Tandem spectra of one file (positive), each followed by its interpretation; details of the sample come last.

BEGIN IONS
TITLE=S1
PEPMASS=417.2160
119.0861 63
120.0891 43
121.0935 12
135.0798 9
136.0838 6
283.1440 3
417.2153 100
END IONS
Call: Tentative formulas, best first: C26H29N2O3+ (score 0.72, explains 73%); C18H33N4O5S+ (score 0.14, explains 78%). Top candidate: [M+H]+ of C26H28N2O3. Under C26H29N2O3+: assigned ions: 283.1440 C17H19N2O2+, 135.0798 C9H11O+, 119.0861 C9H11+. RT = 0.8 min

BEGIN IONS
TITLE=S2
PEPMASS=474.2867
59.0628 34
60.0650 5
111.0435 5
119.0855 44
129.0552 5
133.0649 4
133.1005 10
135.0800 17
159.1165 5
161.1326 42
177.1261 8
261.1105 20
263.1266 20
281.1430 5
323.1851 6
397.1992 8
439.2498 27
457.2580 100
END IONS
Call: Mass differences fit H2O + NH3 to 439.2498. By mass alone: 161.1326 C12H17+, 119.0855 C9H11+. RT = 1.0 min

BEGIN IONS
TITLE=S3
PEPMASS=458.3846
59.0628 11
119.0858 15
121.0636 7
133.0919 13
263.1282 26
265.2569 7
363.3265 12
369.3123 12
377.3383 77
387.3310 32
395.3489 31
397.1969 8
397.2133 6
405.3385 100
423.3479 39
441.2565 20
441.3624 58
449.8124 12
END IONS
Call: Tentative composition C26H52NO5+. RT = 1.1 min

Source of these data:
Species: Homo sapiens
This injection: material: fasted plasma; method: positive mode QTOF; clinical group: bipolar disorder (type I)
Study: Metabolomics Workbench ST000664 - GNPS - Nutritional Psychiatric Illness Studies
